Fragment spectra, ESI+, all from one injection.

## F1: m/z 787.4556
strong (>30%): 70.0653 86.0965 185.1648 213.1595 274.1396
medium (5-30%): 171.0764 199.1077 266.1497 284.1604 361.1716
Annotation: Small ions: 171.0764 C7H11N2O3+, 86.0965 C5H12N+, 70.0653 C4H8N+. It comes off at 3.0 min.

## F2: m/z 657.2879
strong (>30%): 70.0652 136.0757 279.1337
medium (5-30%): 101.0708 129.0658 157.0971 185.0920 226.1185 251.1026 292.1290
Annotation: C31H41N6O10+; most likely C31H40N6O10 as [M+H]+. No structure assigned. Estimated probability 0.85. It comes off at 2.8 min.
Peak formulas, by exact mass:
m/z 292.1290 C14H18N3O4+
m/z 279.1337 C14H19N2O4+
m/z 251.1026 C12H15N2O4+
m/z 226.1185 C10H16N3O3+
m/z 185.0920 C8H13N2O3+
m/z 157.0971 C7H13N2O2+
m/z 136.0757 C8H10NO+
m/z 129.0658 C5H9N2O2+
m/z 101.0708 C4H9N2O+
m/z 70.0652 C4H8N+
Possible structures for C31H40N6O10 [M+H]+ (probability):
CC(O)C(N)C(=O)NC(CC(N)=O)C(=O)NC(Cc1ccc(O)cc1)C(=O)N1CCCC1C(=O)NC(Cc1ccc(O)cc1)C(=O)O (in silico): 11%
NC(=O)CCC(NC(=O)C1CCCN1C(=O)C(N)Cc1ccc(O)cc1)C(=O)NC(CO)C(=O)NC(Cc1ccc(O)cc1)C(=O)O (in silico): 3%
not listed: 86%

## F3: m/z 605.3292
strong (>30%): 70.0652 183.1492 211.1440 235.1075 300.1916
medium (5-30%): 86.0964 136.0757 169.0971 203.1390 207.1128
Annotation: C29H45N6O8+; most likely C29H44N6O8 as [M+H]+. No structure assigned. Estimated probability 0.79. It comes off at 3.0 min.
Peak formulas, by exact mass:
m/z 300.1916 C14H26N3O4+
m/z 235.1075 C12H15N2O3+
m/z 211.1440 C11H19N2O2+
m/z 207.1128 C11H15N2O2+
m/z 203.1390 C9H19N2O3+
m/z 183.1492 C10H19N2O+
m/z 169.0971 C8H13N2O2+
m/z 136.0757 C8H10NO+
m/z 86.0964 C5H12N+
m/z 70.0652 C4H8N+

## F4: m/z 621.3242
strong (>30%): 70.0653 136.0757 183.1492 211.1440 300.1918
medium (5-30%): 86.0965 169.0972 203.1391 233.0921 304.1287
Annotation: Best ion formula, uncertain: C29H45N6O9+. Estimated probability 0.78. It comes off at 2.9 min.
Peak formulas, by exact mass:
m/z 304.1287 C15H18N3O4+
m/z 300.1918 C14H26N3O4+
m/z 233.0921 C12H13N2O3+
m/z 211.1440 C11H19N2O2+
m/z 203.1391 C9H19N2O3+
m/z 183.1492 C10H19N2O+
m/z 169.0972 C8H13N2O2+
m/z 136.0757 C8H10NO+
m/z 86.0965 C5H12N+
m/z 70.0653 C4H8N+

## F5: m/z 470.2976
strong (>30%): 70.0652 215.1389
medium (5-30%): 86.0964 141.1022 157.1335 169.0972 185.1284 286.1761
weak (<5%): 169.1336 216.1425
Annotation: Best ion formula, uncertain: C22H40N5O6+. Another ion of the same compound would help confirm this. Estimated probability 0.60. It comes off at 3.0 min.
Peak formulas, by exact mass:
m/z 286.1761 C13H24N3O4+
m/z 215.1389 C10H19N2O3+
m/z 185.1284 C9H17N2O2+
m/z 169.0972 C8H13N2O2+
m/z 157.1335 C8H17N2O+
m/z 141.1022 C7H13N2O+
m/z 86.0964 C5H12N+
m/z 70.0652 C4H8N+

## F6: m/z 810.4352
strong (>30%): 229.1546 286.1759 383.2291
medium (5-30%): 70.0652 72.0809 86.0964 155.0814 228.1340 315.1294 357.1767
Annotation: Small ions: 155.0814 C7H11N2O2+, 86.0964 C5H12N+, 72.0809 C4H10N+, 70.0652 C4H8N+. It comes off at 3.1 min.

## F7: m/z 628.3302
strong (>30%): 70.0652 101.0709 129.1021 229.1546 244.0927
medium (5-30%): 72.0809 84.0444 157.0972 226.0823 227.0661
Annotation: Small ions: 157.0972 C7H13N2O2+, 129.1021 C6H13N2O+, 101.0709 C4H9N2O+, 84.0444 C4H6NO+, 72.0809 C4H10N+, 70.0652 C4H8N+. It comes off at 3.1 min.

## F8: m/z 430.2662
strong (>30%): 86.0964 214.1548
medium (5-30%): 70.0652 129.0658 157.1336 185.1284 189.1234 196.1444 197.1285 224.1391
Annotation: C19H36N5O6+; most likely C19H35N5O6 as [M+H]+. No structure assigned. Estimated probability 0.87. It comes off at 2.9 min.
Peak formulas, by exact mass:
m/z 224.1391 C11H18N3O2+
m/z 214.1548 C10H20N3O2+
m/z 197.1285 C10H17N2O2+
m/z 196.1444 C10H18N3O+
m/z 189.1234 C8H17N2O3+
m/z 185.1284 C9H17N2O2+
m/z 157.1336 C8H17N2O+
m/z 129.0658 C5H9N2O2+
m/z 86.0964 C5H12N+
m/z 70.0652 C4H8N+
Possible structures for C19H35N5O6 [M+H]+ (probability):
CC(C)CC(NC(=O)C(N)CCC(N)=O)C(=O)NC(CC(C)C)C(=O)NCC(=O)O: 17%
not listed: 83%

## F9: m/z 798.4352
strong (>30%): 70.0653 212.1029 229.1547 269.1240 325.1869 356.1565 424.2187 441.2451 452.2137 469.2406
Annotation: Small ions: 70.0653 C4H8N+. It comes off at 3.1 min.

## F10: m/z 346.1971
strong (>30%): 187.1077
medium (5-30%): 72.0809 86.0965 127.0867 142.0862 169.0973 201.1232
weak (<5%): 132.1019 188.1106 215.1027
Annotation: Tentatively Asp-Val-Leu, CC(C)CC(NC(=O)C(NC(=O)C(N)CC(=O)O)C(C)C)C(=O)O or a related isomer (C15H27N3O6, [M+H]+). Estimated probability 0.51. It comes off at 3.0 min.
Peak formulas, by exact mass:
m/z 215.1027 C9H15N2O4+
m/z 201.1232 C9H17N2O3+
m/z 187.1077 C8H15N2O3+
m/z 169.0973 C8H13N2O2+
m/z 142.0862 C7H12NO2+
m/z 132.1019 C6H14NO2+
m/z 127.0867 C6H11N2O+
m/z 86.0965 C5H12N+
m/z 72.0809 C4H10N+
Possible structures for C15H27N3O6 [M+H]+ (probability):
Asp-Val-Leu, CC(C)CC(NC(=O)C(NC(=O)C(N)CC(=O)O)C(C)C)C(=O)O: 29%
Asp-Val-Ile, CCC(C)C(NC(=O)C(NC(=O)C(N)CC(=O)O)C(C)C)C(=O)O: 12%
not listed: 59%

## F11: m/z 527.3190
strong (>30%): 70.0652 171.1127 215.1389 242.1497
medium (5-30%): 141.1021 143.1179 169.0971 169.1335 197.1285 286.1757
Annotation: Best ion formula, uncertain: C24H43N6O7+. Estimated probability 0.78. It comes off at 2.8 min.
Peak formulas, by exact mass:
m/z 286.1757 C13H24N3O4+
m/z 242.1497 C11H20N3O3+
m/z 215.1389 C10H19N2O3+
m/z 197.1285 C10H17N2O2+
m/z 171.1127 C8H15N2O2+
m/z 169.1335 C9H17N2O+
m/z 169.0971 C8H13N2O2+
m/z 143.1179 C7H15N2O+
m/z 141.1021 C7H13N2O+
m/z 70.0652 C4H8N+

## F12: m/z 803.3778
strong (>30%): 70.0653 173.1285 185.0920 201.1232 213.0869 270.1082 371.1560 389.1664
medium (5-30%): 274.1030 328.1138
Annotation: C33H55N8O15+; most likely C33H54N8O15 as [M+H]+. No structure assigned. Class: Polypeptides. This scan alone may not settle the call. Estimated probability 0.79. It comes off at 2.9 min.
Peak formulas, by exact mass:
m/z 371.1560 C15H23N4O7+
m/z 328.1138 C13H18N3O7+
m/z 274.1030 C10H16N3O6+
m/z 270.1082 C11H16N3O5+
m/z 213.0869 C9H13N2O4+
m/z 201.1232 C9H17N2O3+
m/z 185.0920 C8H13N2O3+
m/z 173.1285 C8H17N2O2+
m/z 70.0653 C4H8N+

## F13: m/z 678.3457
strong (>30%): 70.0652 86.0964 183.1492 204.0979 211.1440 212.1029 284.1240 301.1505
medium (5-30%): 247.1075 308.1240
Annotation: Best ion formula, uncertain: C31H48N7O10+. Estimated probability 0.64. It comes off at 3.0 min.
Peak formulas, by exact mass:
m/z 308.1240 C14H18N3O5+
m/z 301.1505 C12H21N4O5+
m/z 284.1240 C12H18N3O5+
m/z 247.1075 C13H15N2O3+
m/z 212.1029 C9H14N3O3+
m/z 211.1440 C11H19N2O2+
m/z 204.0979 C7H14N3O4+
m/z 183.1492 C10H19N2O+
m/z 86.0964 C5H12N+
m/z 70.0652 C4H8N+

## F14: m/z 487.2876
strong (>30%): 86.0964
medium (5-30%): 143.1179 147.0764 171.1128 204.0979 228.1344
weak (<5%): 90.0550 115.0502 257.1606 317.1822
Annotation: C21H39N6O7+; most likely C21H38N6O7 as [M+H]+. No structure assigned. This scan alone may not settle the call. Estimated probability 0.87. It comes off at 3.1 min.
Peak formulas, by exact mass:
m/z 228.1344 C10H18N3O3+
m/z 204.0979 C7H14N3O4+
m/z 171.1128 C8H15N2O2+
m/z 147.0764 C5H11N2O3+
m/z 143.1179 C7H15N2O+
m/z 90.0550 C3H8NO2+
m/z 86.0964 C5H12N+

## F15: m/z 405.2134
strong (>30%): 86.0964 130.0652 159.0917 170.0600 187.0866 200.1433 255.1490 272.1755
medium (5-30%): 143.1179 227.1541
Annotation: Tentatively CCC(C)C(NC(=O)C(N)Cc1c[nH]c2ccccc12)C(=O)NC(CO)C(=O)O or a related isomer (C20H28N4O5, [M+H]+). Estimated probability 0.52. It comes off at 3.0 min.
Peak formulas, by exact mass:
m/z 272.1755 C16H22N3O+
m/z 255.1490 C16H19N2O+
m/z 227.1541 C15H19N2+
m/z 200.1433 C14H18N+
m/z 187.0866 C11H11N2O+
m/z 170.0600 C11H8NO+
m/z 159.0917 C10H11N2+
m/z 143.1179 C7H15N2O+
m/z 130.0652 C9H8N+
m/z 86.0964 C5H12N+
Possible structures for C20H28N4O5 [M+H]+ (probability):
CCC(C)C(NC(=O)C(N)Cc1c[nH]c2ccccc12)C(=O)NC(CO)C(=O)O: 14%
CC(C)CC(NC(=O)C(N)Cc1c[nH]c2ccccc12)C(=O)NC(CO)C(=O)O: 5%
not listed: 81%

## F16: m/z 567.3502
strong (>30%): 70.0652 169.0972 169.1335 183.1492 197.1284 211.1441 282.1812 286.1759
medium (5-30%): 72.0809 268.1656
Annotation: C27H47N6O7+; most likely C27H46N6O7 as [M+H]+. No structure assigned. Estimated probability 0.89. It comes off at 3.0 min.
Peak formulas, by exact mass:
m/z 286.1759 C13H24N3O4+
m/z 282.1812 C14H24N3O3+
m/z 268.1656 C13H22N3O3+
m/z 211.1441 C11H19N2O2+
m/z 197.1284 C10H17N2O2+
m/z 183.1492 C10H19N2O+
m/z 169.1335 C9H17N2O+
m/z 169.0972 C8H13N2O2+
m/z 72.0809 C4H10N+
m/z 70.0652 C4H8N+

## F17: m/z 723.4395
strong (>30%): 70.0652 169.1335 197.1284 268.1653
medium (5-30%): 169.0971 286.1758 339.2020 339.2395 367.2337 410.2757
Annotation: Best ion formula, uncertain: C34H59N8O9+. Estimated probability 0.53. It comes off at 3.1 min.
Peak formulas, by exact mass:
m/z 367.2337 C18H31N4O4+
m/z 339.2395 C17H31N4O3+
m/z 286.1758 C13H24N3O4+
m/z 268.1653 C13H22N3O3+
m/z 197.1284 C10H17N2O2+
m/z 169.1335 C9H17N2O+
m/z 169.0971 C8H13N2O2+
m/z 70.0652 C4H8N+

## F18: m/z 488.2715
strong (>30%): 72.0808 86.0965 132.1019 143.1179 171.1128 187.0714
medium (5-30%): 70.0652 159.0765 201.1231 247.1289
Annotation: C21H38N5O8+; most likely C21H37N5O8 as [M+H]+. No structure assigned. Estimated probability 0.84. It comes off at 3.0 min.
Peak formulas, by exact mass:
m/z 247.1289 C10H19N2O5+
m/z 201.1231 C9H17N2O3+
m/z 187.0714 C7H11N2O4+
m/z 171.1128 C8H15N2O2+
m/z 159.0765 C6H11N2O3+
m/z 143.1179 C7H15N2O+
m/z 132.1019 C6H14NO2+
m/z 86.0965 C5H12N+
m/z 72.0808 C4H10N+
m/z 70.0652 C4H8N+

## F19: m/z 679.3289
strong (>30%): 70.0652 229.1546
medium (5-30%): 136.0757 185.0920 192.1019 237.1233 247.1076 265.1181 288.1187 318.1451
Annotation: Small ions: 136.0757 C8H10NO+, 70.0652 C4H8N+. It comes off at 3.0 min.

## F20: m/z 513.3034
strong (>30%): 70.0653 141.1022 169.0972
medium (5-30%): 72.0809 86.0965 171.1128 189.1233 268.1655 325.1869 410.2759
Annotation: Tentatively CC(C)CC(N)C(=O)NCC(=O)NC(C)C(=O)N1CCCC1C(=O)NC(C(=O)NCC(=O)O)C(C)C or a related isomer (C23H40N6O7, [M+H]+). Estimated probability 0.50. It comes off at 2.9 min.
Peak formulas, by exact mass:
m/z 410.2759 C20H36N5O4+
m/z 325.1869 C15H25N4O4+
m/z 268.1655 C13H22N3O3+
m/z 189.1233 C8H17N2O3+
m/z 171.1128 C8H15N2O2+
m/z 169.0972 C8H13N2O2+
m/z 141.1022 C7H13N2O+
m/z 86.0965 C5H12N+
m/z 72.0809 C4H10N+
m/z 70.0653 C4H8N+

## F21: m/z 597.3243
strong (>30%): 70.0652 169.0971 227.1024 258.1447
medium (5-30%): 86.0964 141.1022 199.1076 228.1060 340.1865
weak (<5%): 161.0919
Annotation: Best ion formula, uncertain: C27H45N6O9+. Another ion of the same compound would help confirm this. Estimated probability 0.77. It comes off at 2.9 min.
Peak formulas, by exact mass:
m/z 340.1865 C16H26N3O5+
m/z 258.1447 C11H20N3O4+
m/z 227.1024 C10H15N2O4+
m/z 199.1076 C9H15N2O3+
m/z 169.0971 C8H13N2O2+
m/z 161.0919 C6H13N2O3+
m/z 141.1022 C7H13N2O+
m/z 86.0964 C5H12N+
m/z 70.0652 C4H8N+

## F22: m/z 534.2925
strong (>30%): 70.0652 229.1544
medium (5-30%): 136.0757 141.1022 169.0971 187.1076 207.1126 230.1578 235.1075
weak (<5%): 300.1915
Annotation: C26H40N5O7+; most likely C26H39N5O7 as [M+H]+. No structure assigned. Estimated probability 0.74. It comes off at 3.1 min.
Peak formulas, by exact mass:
m/z 300.1915 C14H26N3O4+
m/z 235.1075 C12H15N2O3+
m/z 229.1544 C11H21N2O3+
m/z 207.1126 C11H15N2O2+
m/z 187.1076 C8H15N2O3+
m/z 169.0971 C8H13N2O2+
m/z 141.1022 C7H13N2O+
m/z 136.0757 C8H10NO+
m/z 70.0652 C4H8N+

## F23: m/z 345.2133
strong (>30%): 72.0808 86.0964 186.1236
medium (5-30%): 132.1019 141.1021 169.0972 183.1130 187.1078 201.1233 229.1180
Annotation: C15H29N4O5+; most likely C15H28N4O5 as [M+H]+. No structure assigned. Estimated probability 0.90. It comes off at 2.9 min.
Peak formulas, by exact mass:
m/z 229.1180 C10H17N2O4+
m/z 201.1233 C9H17N2O3+
m/z 187.1078 C8H15N2O3+
m/z 186.1236 C8H16N3O2+
m/z 183.1130 C9H15N2O2+
m/z 169.0972 C8H13N2O2+
m/z 141.1021 C7H13N2O+
m/z 132.1019 C6H14NO2+
m/z 86.0964 C5H12N+
m/z 72.0808 C4H10N+
Possible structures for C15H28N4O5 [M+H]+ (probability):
Val-Asn-Ile, CCC(C)C(NC(=O)C(CC(N)=O)NC(=O)C(N)C(C)C)C(=O)O: 17%
Val-Asn-Leu, CC(C)CC(NC(=O)C(CC(N)=O)NC(=O)C(N)C(C)C)C(=O)O: 14%
not listed: 69%

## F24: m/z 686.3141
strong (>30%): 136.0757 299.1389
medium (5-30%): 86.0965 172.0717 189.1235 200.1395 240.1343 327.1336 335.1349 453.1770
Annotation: Best ion formula, uncertain: C32H44N7O10+. Estimated probability 0.55. It comes off at 2.9 min.
Peak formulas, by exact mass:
m/z 453.1770 C23H25N4O6+
m/z 335.1349 C15H19N4O5+
m/z 327.1336 C18H19N2O4+
m/z 299.1389 C17H19N2O3+
m/z 240.1343 C11H18N3O3+
m/z 200.1395 C9H18N3O2+
m/z 189.1235 C8H17N2O3+
m/z 172.0717 C6H10N3O3+
m/z 136.0757 C8H10NO+
m/z 86.0965 C5H12N+

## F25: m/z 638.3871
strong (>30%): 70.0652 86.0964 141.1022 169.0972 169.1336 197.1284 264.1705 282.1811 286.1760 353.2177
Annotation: C30H52N7O8+; most likely C30H51N7O8 as [M+H]+. No structure assigned. Estimated probability 0.76. It comes off at 3.0 min.
Peak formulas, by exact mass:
m/z 286.1760 C13H24N3O4+
m/z 282.1811 C14H24N3O3+
m/z 264.1705 C14H22N3O2+
m/z 197.1284 C10H17N2O2+
m/z 169.1336 C9H17N2O+
m/z 169.0972 C8H13N2O2+
m/z 141.1022 C7H13N2O+
m/z 86.0964 C5H12N+
m/z 70.0652 C4H8N+

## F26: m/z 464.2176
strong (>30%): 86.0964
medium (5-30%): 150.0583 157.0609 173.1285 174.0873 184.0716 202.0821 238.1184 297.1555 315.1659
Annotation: C18H34N5O7S+; most likely C18H33N5O7S as [M+H]+. No structure assigned. Estimated probability 0.84. It comes off at 2.8 min.
Peak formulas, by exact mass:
m/z 315.1659 C13H23N4O5+
m/z 297.1555 C13H21N4O4+
m/z 238.1184 C11H16N3O3+
m/z 202.0821 C7H12N3O4+
m/z 184.0716 C7H10N3O3+
m/z 174.0873 C6H12N3O3+
m/z 173.1285 C8H17N2O2+
m/z 157.0609 C6H9N2O3+
m/z 150.0583 C5H12NO2S+
m/z 86.0964 C5H12N+
Possible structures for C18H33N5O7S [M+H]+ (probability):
CCC(C)C(NC(=O)C(CO)NC(=O)C(N)CC(N)=O)C(=O)NC(CCSC)C(=O)O (in silico): 10%
CSCCC(NC(=O)C(CC(C)C)NC(=O)C(CO)NC(=O)C(N)CC(N)=O)C(=O)O (in silico): 6%
not listed: 84%

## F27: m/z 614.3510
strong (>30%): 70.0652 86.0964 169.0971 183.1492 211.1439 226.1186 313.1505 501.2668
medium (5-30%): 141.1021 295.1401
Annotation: Best ion formula, uncertain: C27H48N7O9+. Estimated probability 0.59. It comes off at 3.0 min.
Peak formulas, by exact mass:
m/z 501.2668 C21H37N6O8+
m/z 313.1505 C13H21N4O5+
m/z 295.1401 C13H19N4O4+
m/z 226.1186 C10H16N3O3+
m/z 211.1439 C11H19N2O2+
m/z 183.1492 C10H19N2O+
m/z 169.0971 C8H13N2O2+
m/z 141.1021 C7H13N2O+
m/z 86.0964 C5H12N+
m/z 70.0652 C4H8N+

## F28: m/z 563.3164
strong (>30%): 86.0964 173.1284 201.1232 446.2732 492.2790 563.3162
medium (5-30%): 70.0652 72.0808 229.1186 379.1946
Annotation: C25H44N6NaO7+; most likely C25H44N6O7 as [M+Na]+. No structure assigned. Another ion of the same compound would help confirm this. Estimated probability 0.86. It comes off at 2.9 min.
Peak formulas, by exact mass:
m/z 563.3162 C25H44N6NaO7+ (precursor)
m/z 492.2790 C22H39N5NaO6+ (C3H5NO lost)
m/z 446.2732 C21H37N5NaO4+
m/z 201.1232 C9H17N2O3+
m/z 173.1284 C8H17N2O2+
m/z 86.0964 C5H12N+
m/z 72.0808 C4H10N+
m/z 70.0652 C4H8N+

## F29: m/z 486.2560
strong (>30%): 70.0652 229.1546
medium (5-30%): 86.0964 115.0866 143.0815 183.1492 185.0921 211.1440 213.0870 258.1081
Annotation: Best ion formula, uncertain: C21H36N5O8+. Estimated probability 0.59. It comes off at 2.9 min.
Peak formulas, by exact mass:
m/z 258.1081 C10H16N3O5+
m/z 229.1546 C11H21N2O3+
m/z 213.0870 C9H13N2O4+
m/z 211.1440 C11H19N2O2+
m/z 185.0921 C8H13N2O3+
m/z 183.1492 C10H19N2O+
m/z 143.0815 C6H11N2O2+
m/z 115.0866 C5H11N2O+
m/z 86.0964 C5H12N+
m/z 70.0652 C4H8N+

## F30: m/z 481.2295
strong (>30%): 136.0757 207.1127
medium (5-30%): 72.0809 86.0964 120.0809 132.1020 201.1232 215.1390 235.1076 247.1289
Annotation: C22H33N4O8+; most likely C22H32N4O8 as [M+H]+. No structure assigned. Class: Polypeptides. This scan alone may not settle the call. Estimated probability 0.92. It comes off at 3.0 min.
Peak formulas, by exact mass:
m/z 247.1289 C10H19N2O5+
m/z 235.1076 C12H15N2O3+
m/z 215.1390 C10H19N2O3+
m/z 207.1127 C11H15N2O2+
m/z 201.1232 C9H17N2O3+
m/z 136.0757 C8H10NO+
m/z 132.1020 C6H14NO2+
m/z 120.0809 C8H10N+
m/z 86.0964 C5H12N+
m/z 72.0809 C4H10N+

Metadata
Study organism: Mammalia
MS platform: Q Exactive
Run details: extract: 50% methanol; material: in vitro digested food; method: LC-MS/MS, Q Exactive, DDA
Dataset: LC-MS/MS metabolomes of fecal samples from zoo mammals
